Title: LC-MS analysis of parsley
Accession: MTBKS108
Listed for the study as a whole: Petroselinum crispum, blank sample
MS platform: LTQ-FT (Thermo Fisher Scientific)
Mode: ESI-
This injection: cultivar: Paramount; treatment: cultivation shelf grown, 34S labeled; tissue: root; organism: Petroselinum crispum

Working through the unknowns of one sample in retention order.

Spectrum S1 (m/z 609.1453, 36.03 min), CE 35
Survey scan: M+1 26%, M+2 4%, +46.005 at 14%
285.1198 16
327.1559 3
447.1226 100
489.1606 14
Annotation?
Ion formula C27H29O16-; adduct and structure open. A better scan would help confirm this. Much of the strong signal is not assigned to this ion.

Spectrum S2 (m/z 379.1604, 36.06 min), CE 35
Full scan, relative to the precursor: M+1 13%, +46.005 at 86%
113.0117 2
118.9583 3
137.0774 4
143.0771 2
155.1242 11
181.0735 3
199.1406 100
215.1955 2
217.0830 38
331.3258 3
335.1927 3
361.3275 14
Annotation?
Best ion formula, uncertain: C16H27O10-. This ion alone may not settle the call. Much of the strong signal is not assigned to this ion.

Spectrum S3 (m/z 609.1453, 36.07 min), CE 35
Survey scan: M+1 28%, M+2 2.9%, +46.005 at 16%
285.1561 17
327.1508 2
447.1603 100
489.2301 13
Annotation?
Ion formula C27H29O16-; adduct and structure open. A better scan would help confirm this. Much of the strong signal is not assigned to this ion.

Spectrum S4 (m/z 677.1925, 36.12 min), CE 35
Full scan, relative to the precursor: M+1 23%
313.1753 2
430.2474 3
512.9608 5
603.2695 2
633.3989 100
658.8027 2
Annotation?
Best ion formula, uncertain: C28H37O19-. Much of the strong signal is not assigned to this ion.

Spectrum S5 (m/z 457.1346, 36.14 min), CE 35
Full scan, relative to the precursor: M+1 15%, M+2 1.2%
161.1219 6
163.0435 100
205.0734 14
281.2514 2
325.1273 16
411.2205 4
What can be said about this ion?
Tentative formulas, best first: C14H26N4O11P- 0.30. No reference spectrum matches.

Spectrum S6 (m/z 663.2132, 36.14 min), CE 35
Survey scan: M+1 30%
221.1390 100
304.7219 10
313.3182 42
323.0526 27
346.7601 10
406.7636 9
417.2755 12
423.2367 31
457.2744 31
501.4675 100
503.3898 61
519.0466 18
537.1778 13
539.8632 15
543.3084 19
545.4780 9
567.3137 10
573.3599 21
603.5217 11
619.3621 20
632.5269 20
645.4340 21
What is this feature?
Best ion formula, uncertain: C28H39O18-. Much of the strong signal is not assigned to this ion.

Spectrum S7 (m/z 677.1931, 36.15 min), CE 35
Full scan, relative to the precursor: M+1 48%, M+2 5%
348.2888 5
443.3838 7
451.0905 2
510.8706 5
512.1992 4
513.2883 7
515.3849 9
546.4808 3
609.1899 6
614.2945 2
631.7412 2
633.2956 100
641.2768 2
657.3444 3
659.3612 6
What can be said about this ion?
Best ion formula, uncertain: C28H37O19-. A better scan would help confirm this. Much of the strong signal is not assigned to this ion.

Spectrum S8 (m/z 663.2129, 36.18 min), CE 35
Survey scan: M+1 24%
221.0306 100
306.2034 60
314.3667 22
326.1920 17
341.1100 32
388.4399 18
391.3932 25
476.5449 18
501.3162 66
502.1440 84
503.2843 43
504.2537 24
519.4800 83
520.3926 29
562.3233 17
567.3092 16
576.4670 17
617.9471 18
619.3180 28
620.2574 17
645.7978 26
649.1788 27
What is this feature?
Best ion formula, uncertain: C28H39O18-. Much of the strong signal is not assigned to this ion.

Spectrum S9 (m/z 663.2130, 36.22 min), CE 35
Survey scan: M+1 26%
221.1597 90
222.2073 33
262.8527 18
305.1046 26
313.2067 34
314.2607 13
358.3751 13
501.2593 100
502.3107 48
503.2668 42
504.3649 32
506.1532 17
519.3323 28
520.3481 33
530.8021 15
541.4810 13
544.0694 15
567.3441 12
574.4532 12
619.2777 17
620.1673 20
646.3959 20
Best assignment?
Best ion formula, uncertain: C28H39O18-. A better scan would help confirm this. Much of the strong signal is not assigned to this ion.

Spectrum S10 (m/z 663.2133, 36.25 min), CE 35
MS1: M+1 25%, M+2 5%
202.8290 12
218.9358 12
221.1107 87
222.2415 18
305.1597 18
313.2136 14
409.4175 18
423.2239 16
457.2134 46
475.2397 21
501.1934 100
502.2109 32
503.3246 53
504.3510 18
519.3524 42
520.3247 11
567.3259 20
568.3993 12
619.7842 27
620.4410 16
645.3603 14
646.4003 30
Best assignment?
Best ion formula, uncertain: C28H39O18-. A better scan would help confirm this. Much of the strong signal is not assigned to this ion.

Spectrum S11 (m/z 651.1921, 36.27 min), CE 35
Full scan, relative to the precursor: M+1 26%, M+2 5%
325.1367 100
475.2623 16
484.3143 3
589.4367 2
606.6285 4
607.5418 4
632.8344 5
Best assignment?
Best ion formula, uncertain: C30H35O16-. A better scan would help confirm this. Much of the strong signal is not assigned to this ion.

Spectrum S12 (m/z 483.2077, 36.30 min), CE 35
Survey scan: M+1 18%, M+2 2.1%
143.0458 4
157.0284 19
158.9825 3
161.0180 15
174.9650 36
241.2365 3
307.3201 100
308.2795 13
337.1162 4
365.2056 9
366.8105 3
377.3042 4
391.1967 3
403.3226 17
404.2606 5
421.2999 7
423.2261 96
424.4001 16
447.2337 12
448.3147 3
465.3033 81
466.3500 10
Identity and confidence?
Best ion formula, uncertain: C20H35O13-. A better scan would help confirm this. Much of the strong signal is not assigned to this ion.

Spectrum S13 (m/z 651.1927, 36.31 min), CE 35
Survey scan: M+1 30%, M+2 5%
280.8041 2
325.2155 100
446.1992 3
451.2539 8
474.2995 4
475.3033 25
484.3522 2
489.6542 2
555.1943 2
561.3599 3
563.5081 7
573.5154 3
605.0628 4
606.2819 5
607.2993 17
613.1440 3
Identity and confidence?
Best ion formula, uncertain: C30H35O16-. A better scan would help confirm this.

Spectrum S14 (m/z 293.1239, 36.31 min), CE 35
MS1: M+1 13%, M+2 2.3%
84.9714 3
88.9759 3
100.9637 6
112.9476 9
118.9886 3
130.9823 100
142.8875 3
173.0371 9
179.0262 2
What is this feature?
Ion formula C12H21O8-; adduct and structure open. A better scan would help confirm this. Much of the strong signal is not assigned to this ion.

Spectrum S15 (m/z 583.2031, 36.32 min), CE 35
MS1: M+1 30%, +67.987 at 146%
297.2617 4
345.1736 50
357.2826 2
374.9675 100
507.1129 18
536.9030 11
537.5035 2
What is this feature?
Best ion formula, uncertain: C27H35O14-. A better scan would help confirm this. Much of the strong signal is not assigned to this ion.

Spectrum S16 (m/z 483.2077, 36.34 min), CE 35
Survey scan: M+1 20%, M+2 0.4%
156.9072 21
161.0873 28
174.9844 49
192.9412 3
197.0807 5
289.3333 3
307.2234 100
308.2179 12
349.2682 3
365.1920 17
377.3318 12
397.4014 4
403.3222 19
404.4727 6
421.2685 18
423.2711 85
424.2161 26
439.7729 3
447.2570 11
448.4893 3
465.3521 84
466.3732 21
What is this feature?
Best ion formula, uncertain: C20H35O13-. A better scan would help confirm this. Much of the strong signal is not assigned to this ion.

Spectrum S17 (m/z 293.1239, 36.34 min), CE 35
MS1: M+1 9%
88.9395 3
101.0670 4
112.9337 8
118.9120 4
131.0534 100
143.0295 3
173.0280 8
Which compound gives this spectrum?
Ion formula C12H21O8-; adduct and structure open. A better scan would help confirm this. Much of the strong signal is not assigned to this ion.

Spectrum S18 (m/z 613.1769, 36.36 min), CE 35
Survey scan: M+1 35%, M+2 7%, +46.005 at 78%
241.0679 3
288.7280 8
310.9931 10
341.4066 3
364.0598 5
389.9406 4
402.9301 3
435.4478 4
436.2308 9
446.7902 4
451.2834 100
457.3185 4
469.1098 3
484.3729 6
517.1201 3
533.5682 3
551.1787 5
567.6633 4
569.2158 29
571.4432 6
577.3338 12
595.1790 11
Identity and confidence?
Best ion formula, uncertain: C27H33O16-. Much of the strong signal is not assigned to this ion.

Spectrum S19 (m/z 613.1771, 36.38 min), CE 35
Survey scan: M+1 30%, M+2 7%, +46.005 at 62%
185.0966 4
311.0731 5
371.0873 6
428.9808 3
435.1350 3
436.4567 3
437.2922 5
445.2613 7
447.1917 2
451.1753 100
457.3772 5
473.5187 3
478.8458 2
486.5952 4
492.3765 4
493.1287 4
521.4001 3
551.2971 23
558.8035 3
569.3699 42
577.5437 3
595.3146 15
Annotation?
Best ion formula, uncertain: C27H33O16-. This ion alone may not settle the call.

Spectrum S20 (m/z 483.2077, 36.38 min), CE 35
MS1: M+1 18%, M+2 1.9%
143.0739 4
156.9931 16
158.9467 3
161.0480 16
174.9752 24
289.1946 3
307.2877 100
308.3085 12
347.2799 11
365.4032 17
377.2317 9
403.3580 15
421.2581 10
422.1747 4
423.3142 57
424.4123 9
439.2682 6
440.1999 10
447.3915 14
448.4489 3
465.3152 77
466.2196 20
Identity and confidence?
Best ion formula, uncertain: C20H35O13-. A better scan would help confirm this. Much of the strong signal is not assigned to this ion.

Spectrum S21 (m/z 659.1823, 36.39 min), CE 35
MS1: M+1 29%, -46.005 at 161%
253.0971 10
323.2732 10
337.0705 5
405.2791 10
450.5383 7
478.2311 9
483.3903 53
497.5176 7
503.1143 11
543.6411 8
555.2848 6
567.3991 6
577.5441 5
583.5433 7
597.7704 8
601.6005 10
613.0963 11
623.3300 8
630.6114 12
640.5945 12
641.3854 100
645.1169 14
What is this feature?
Best ion formula, uncertain: C28H35O18-. Much of the strong signal is not assigned to this ion.

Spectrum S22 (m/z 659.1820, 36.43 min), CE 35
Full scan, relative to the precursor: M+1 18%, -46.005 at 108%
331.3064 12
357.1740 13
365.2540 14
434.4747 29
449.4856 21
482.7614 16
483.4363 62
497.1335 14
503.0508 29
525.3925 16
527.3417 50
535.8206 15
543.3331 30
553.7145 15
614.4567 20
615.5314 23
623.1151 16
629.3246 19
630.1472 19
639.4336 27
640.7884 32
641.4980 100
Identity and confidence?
Best ion formula, uncertain: C28H35O18-. Much of the strong signal is not assigned to this ion.
